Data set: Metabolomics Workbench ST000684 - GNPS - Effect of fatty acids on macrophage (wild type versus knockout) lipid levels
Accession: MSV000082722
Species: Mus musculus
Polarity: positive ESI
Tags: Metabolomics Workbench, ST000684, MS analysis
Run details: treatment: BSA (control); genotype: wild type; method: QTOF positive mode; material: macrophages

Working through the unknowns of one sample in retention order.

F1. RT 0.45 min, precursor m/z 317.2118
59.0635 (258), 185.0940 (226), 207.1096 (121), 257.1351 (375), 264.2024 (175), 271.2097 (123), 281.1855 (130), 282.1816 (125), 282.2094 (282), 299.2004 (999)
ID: Ion C20H29O3+, likely [M+H]+ of C20H28O3; structure open.

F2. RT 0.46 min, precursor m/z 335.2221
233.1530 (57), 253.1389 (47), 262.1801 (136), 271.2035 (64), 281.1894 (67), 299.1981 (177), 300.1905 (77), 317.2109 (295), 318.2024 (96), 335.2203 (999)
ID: Ion C20H31O4+, likely [M+H]+ of C20H30O4; structure open.

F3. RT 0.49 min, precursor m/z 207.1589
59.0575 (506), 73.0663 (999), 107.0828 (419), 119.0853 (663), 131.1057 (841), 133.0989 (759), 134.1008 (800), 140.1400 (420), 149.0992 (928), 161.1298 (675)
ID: Not annotated.

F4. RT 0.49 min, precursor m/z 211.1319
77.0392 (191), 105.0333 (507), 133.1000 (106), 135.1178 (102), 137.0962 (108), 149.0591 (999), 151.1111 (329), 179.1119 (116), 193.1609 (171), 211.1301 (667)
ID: Mass differences fit C2H4O2 to 151.1111. Formula candidates: C12H19O3+ 0.87. Under C12H19O3+: fragment formulas: 151.1111 C10H15O+, 149.0591 C9H9O2+, 137.0962 C9H13O+, 135.1178 C10H15+, 133.1000 C10H13+, 105.0333 C7H5O+, 77.0392 C6H5+.

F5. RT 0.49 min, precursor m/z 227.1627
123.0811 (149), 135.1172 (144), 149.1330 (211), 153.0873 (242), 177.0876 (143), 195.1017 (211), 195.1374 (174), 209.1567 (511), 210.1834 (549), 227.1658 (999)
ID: Ion formula C13H23O3+; adduct and structure open. This scan alone may not settle the call.

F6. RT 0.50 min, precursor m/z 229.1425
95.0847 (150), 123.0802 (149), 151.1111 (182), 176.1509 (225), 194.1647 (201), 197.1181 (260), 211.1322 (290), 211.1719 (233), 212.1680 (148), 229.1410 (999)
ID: Mass differences fit H2O to 211.1322.

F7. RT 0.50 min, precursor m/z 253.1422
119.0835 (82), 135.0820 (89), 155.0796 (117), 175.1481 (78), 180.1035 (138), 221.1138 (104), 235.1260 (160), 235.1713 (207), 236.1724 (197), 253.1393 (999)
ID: No annotation.

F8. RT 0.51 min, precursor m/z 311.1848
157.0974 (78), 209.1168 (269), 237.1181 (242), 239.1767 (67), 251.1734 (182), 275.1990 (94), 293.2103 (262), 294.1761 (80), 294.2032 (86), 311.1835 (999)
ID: Tentative composition C17H27O5+. This scan alone may not settle the call.

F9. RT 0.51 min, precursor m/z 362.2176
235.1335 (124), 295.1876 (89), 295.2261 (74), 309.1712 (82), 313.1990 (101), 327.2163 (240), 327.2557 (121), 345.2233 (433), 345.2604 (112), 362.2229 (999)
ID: No confident match or formula.

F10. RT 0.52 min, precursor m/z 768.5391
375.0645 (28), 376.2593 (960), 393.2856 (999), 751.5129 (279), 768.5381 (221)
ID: [2M+NH4]+ of C21H33N3O3; best candidate, uncertain: CC(C)(C)C(=O)Nc1cc(NC(=O)C(C)(C)C)cc(NC(=O)C(C)(C)C)c1. Likely class: Benzene and substituted derivatives. This ion alone may not settle the call.
Peaks:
- 376.2593 C21H34N3O3+
- 393.2856 C21H37N4O3+
- 751.5129 C42H67N6O6+ (loss of NH3)
- 768.5381 precursor

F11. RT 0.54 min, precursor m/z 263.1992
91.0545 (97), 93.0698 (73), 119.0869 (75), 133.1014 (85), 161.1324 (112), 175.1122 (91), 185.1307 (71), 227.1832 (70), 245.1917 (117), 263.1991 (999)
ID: Ion formula C17H27O2+; adduct and structure open. This scan alone may not settle the call.

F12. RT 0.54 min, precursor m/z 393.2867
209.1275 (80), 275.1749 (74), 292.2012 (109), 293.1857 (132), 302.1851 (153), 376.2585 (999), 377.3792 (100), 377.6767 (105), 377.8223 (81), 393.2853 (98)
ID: [M+NH4]+ of C21H33N3O3; best candidate, uncertain: CC(C)(C)C(=O)Nc1cc(NC(=O)C(C)(C)C)cc(NC(=O)C(C)(C)C)c1.
Candidates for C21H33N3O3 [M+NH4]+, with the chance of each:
- CC(C)(C)C(=O)Nc1cc(NC(=O)C(C)(C)C)cc(NC(=O)C(C)(C)C)c1 0.62
- N-[3,5-bis(2-methylbutanoylamino)phenyl]-2-methylbutanamide, CCC(C)C(=O)Nc1cc(NC(=O)C(C)CC)cc(NC(=O)C(C)CC)c1 0.05
- something else 0.33
Peaks:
- 209.1275 C11H17N2O2+ (loss of C10H20N2O)
- 275.1749 C16H23N2O2+ (loss of C5H14N2O)
- 292.2012 C16H26N3O2+ (loss of C5H11NO)
- 293.1857 C16H25N2O3+ (loss of C5H12N2)
- 302.1851 C19H26O3+•
- 376.2585 C21H34N3O3+ (loss of NH3)
- 393.2853 precursor

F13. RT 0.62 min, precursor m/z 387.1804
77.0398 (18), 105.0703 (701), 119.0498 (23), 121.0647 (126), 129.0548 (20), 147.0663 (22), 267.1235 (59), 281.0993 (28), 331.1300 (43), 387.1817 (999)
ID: Ion C22H27O6+, likely [M+H]+ of C22H26O6; structure open.
Candidates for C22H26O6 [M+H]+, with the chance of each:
- Cc1ccc(C2OC3COC(c4ccc(C)cc4)OC3C(C(O)CO)O2)cc1 0.51
- Cc1ccc(C2OCC(C(O)C(O)C3COC(c4ccc(C)cc4)O3)O2)cc1 0.05
- something else 0.44
Peaks:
- 105.0703 C8H9+
- 121.0647 C8H9O+
- 267.1235 C14H19O5+ (loss of C8H8O)
- 387.1817 precursor

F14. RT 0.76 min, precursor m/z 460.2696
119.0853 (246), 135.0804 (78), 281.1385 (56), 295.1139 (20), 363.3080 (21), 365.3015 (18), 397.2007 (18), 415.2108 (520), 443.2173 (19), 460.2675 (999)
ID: Tentative composition C26H38NO6+.
Peaks:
- 119.0853 C9H11+
- 135.0804 C9H11O+
- 281.1385 C15H21O5+ (loss of C11H17NO)
- 415.2108 C24H31O6+ (loss of C2H7N)
- 460.2675 precursor

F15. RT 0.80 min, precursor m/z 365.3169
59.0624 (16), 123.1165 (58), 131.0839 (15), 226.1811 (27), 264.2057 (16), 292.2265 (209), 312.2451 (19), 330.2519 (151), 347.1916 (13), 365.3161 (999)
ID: Ion C22H41N2O2+, likely [M+H]+ of C22H40N2O2; structure open. This scan alone may not settle the call.
Peaks:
- 123.1165 C9H15+
- 226.1811 C13H24NO2+ (loss of C9H17N)
- 292.2265 C18H30NO2+ (loss of C4H11N)
- 365.3161 precursor

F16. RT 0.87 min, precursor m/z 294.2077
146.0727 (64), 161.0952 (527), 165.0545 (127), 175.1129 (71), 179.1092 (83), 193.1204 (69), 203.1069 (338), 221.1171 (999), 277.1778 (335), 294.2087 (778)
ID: Formula candidates: C17H28NO3+ 0.85. Under C17H28NO3+: main product ions: 277.1778 C17H25O3+, 221.1171 C13H17O3+, 165.0545 C9H9O3+, 161.0952 C11H13O+.

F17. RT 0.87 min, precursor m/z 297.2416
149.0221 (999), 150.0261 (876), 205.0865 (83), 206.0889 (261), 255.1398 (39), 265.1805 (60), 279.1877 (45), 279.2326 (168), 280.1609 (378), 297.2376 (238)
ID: Tentative composition C18H33O3+. This ion alone may not settle the call. Much of the strong signal is not assigned to this ion.

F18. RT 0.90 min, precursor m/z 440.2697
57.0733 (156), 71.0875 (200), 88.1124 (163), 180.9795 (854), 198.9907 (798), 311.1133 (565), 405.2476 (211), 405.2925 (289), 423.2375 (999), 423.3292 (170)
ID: Low-mass fragments fit 88.1124 C5H14N+.

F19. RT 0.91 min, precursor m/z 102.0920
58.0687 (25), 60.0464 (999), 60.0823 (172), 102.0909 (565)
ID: Tentative composition C5H12NO+.

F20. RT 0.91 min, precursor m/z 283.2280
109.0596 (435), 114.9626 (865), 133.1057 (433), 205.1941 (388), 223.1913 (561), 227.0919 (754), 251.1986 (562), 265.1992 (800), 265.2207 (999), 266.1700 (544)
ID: No confident match or formula.

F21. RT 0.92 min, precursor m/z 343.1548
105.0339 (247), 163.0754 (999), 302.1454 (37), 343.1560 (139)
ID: [M+H]+ of C20H22O5; best candidate, uncertain: Di(propylene glycol) dibenzoate, CC(COCC(C)OC(=O)c1ccccc1)OC(=O)c1ccccc1.
Candidates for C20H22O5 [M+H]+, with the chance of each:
- Di(propylene glycol) dibenzoate, CC(COCC(C)OC(=O)c1ccccc1)OC(=O)c1ccccc1 0.69
- 2-(2-benzoyloxypropoxy)propyl benzoate, CC(COC(=O)c1ccccc1)OCC(C)OC(=O)c1ccccc1 0.09
- 3-(3-benzoyloxypropoxy)propyl benzoate, O=C(OCCCOCCCOC(=O)c1ccccc1)c1ccccc1 0.08
- 2-(1-benzoyloxypropan-2-yloxy)propyl benzoate, CC(COC(=O)c1ccccc1)OC(C)COC(=O)c1ccccc1 0.08
- something else 0.06
Peaks:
- 105.0339 C7H5O+
- 163.0754 C10H11O2+ (loss of C10H12O3)
- 343.1560 precursor

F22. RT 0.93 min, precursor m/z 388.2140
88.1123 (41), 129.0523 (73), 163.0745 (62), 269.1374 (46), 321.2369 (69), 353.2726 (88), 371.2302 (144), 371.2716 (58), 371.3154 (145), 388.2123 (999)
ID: Low-mass fragments fit 88.1123 C5H14N+.

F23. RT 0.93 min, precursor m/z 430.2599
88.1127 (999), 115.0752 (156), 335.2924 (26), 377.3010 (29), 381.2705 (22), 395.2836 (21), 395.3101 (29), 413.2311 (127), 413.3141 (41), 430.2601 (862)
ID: Mass differences fit NH3 to 413.2311. Formula candidates: C25H36NO5+ 0.66. Under C25H36NO5+: fragments: 413.2311 C25H33O5+, 115.0752 C6H11O2+.

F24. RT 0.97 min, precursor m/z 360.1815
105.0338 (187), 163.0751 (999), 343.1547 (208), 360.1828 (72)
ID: [M+NH4]+ of C20H22O5; a weak lead is Di(propylene glycol) dibenzoate, CC(COCC(C)OC(=O)c1ccccc1)OC(=O)c1ccccc1 or something close to it.
Candidates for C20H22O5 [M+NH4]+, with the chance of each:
- Di(propylene glycol) dibenzoate, CC(COCC(C)OC(=O)c1ccccc1)OC(=O)c1ccccc1 0.40
- 3-(3-benzoyloxypropoxy)propyl benzoate, O=C(OCCCOCCCOC(=O)c1ccccc1)c1ccccc1 0.08
- 2-(2-benzoyloxypropoxy)propyl benzoate, CC(COC(=O)c1ccccc1)OCC(C)OC(=O)c1ccccc1 0.04
- 2-(1-benzoyloxypropan-2-yloxy)propyl benzoate, CC(COC(=O)c1ccccc1)OC(C)COC(=O)c1ccccc1 0.03
- something else 0.45
Peaks:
- 105.0338 C7H5O+
- 163.0751 C10H11O2+ (loss of C10H15NO3)
- 343.1547 C20H23O5+ (loss of NH3)
- 360.1828 precursor

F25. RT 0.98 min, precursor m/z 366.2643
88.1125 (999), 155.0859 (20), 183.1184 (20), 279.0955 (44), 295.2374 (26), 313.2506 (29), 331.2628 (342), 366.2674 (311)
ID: Tentative composition C21H36NO4+. This scan alone may not settle the call.
Peaks:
- 88.1125 C5H14N+
- 366.2674 precursor

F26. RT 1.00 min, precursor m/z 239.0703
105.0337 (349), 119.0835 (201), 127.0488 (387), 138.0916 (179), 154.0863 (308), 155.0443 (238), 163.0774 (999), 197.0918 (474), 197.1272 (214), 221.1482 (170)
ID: Tentative composition C15H11O3+. This spectrum alone may not be enough to confirm it.

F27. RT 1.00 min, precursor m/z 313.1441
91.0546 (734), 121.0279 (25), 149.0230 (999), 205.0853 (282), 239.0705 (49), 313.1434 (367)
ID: [M+H]+ of C19H20O4; probably Benzyl butyl phthalate, CCCCOC(=O)c1ccccc1C(=O)OCc1ccccc1 or a near isomer. Likely class: Benzene and substituted derivatives.
Candidates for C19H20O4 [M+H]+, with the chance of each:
- Benzyl butyl phthalate, CCCCOC(=O)c1ccccc1C(=O)OCc1ccccc1 0.45
- something else 0.55
Peaks:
- 91.0546 C7H7+
- 149.0230 C8H5O3+ (loss of C11H16O)
- 205.0853 C12H13O3+ (loss of C7H8O)
- 239.0705 C15H11O3+ (loss of C4H10O)
- 313.1434 precursor

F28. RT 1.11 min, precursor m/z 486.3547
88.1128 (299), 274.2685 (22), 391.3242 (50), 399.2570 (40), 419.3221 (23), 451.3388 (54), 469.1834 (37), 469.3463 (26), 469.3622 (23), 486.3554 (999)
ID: Tentative composition C24H53ClNO6+. This spectrum alone may not be enough to confirm it.

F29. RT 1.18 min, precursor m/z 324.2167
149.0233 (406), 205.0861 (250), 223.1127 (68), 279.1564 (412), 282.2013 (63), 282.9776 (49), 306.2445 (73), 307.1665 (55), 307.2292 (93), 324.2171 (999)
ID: Tentative composition C18H30NO4+. This scan alone may not settle the call.

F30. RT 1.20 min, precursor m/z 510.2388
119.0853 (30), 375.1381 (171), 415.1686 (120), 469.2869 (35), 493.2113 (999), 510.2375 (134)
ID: Mass differences fit NH3 to 493.2113. Formula candidates: C31H32N3O4+ 0.49; C18H40NO15+ 0.36.

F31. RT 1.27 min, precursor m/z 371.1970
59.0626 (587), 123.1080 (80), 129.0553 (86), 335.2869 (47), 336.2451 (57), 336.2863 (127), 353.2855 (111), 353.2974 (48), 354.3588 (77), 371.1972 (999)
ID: Low-mass fragments fit 129.0553 C6H9O3+.

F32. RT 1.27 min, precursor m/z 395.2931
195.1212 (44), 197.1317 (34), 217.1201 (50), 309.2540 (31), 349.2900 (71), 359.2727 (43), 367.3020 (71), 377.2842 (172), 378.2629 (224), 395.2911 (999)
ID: Mass differences fit H2O to 377.2842, 2 H2O to 359.2727.

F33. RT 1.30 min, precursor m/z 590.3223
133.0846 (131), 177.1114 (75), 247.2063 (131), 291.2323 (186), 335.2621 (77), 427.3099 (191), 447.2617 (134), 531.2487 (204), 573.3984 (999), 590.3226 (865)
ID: Tentative composition C30H50NNaO7P+. This scan alone may not settle the call.

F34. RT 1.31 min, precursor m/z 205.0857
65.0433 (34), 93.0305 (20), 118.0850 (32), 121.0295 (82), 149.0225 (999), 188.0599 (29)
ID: [M+H-H2O]+ of C12H14O4; probably Monobutyl phthalate, CCCCOC(=O)c1ccccc1C(=O)O or a near isomer. Likely class: Benzene and substituted derivatives.
Candidates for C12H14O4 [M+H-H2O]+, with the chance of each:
- Monobutyl phthalate, CCCCOC(=O)c1ccccc1C(=O)O 0.39
- something else 0.61
Peaks:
- 149.0225 C8H5O3+ (loss of C4H8)
